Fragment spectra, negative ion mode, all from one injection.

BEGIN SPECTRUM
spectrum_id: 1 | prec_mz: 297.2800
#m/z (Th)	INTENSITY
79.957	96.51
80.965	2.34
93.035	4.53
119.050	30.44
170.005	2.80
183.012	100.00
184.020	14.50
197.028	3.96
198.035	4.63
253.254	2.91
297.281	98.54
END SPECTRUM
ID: Ion formula C19H37O2-; adduct and structure open. The spectrum may be mixed. Eluted at 0.8 min. Collision energy 77.

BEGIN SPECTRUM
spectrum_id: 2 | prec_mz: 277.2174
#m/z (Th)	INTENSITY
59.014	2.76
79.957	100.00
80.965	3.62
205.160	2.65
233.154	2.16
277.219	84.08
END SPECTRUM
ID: Ion C18H29O2-, likely [M-H]- of C18H30O2; structure open. Eluted at 0.8 min. Collision energy 77.

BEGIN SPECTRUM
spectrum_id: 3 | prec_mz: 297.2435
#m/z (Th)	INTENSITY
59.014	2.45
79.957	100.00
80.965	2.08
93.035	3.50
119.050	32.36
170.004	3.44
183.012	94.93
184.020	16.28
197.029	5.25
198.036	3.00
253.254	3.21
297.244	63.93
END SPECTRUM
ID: Ion C18H33O3-, likely [M-H]- of C18H34O3; structure open. The spectrum may be mixed. Eluted at 0.8 min. Collision energy 77.

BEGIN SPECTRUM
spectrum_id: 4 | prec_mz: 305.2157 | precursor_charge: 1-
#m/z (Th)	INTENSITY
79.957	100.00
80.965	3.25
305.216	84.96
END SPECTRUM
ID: Likely 1-Hexadecanesulfonic acid, CCCCCCCCCCCCCCCCS(=O)(=O)O or a close isomer (C16H34O3S, [M-H]-). Class: Organic sulfonic acids and derivatives. Eluted at 0.8 min. Collision energy 77.
Chance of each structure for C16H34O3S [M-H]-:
1-Hexadecanesulfonic acid, CCCCCCCCCCCCCCCCS(=O)(=O)O (0.80)
something else (0.20)

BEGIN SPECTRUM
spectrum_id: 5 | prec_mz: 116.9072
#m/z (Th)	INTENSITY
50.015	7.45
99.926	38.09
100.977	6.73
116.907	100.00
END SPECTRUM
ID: Ion formula CCl3-; adduct and structure open. A better scan would help confirm this. Eluted at 0.8 min. Collision energy 77.

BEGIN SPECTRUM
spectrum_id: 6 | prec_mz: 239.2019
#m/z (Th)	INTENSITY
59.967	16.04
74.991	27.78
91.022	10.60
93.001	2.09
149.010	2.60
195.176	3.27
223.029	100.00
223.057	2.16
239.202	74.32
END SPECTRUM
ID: Ion formula C15H27O2-; adduct and structure open. Some main peaks are unassigned, so the spectrum may be mixed. Eluted at 0.8 min. Collision energy 77.

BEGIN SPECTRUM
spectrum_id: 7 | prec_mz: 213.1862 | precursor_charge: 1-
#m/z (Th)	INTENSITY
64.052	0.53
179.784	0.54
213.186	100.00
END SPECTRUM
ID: Ion formula C13H25O2-; adduct and structure open. A better scan would help confirm this. Eluted at 0.8 min. Collision energy 77.

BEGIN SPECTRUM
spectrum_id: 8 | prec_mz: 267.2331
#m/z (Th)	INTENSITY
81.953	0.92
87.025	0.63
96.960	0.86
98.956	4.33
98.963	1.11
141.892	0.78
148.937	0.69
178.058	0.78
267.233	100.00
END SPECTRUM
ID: Ion formula C17H31O2-; adduct and structure open. May be an in-source fragment. Eluted at 0.8 min. Collision energy 77.

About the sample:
Species: Escherichia coli
Instrument: Thermo Orbitrap Exploris 240
Dose: 4x MIC
Material: bacterial cell pellet
Strain: clinical isolate
Time: 4 h
Data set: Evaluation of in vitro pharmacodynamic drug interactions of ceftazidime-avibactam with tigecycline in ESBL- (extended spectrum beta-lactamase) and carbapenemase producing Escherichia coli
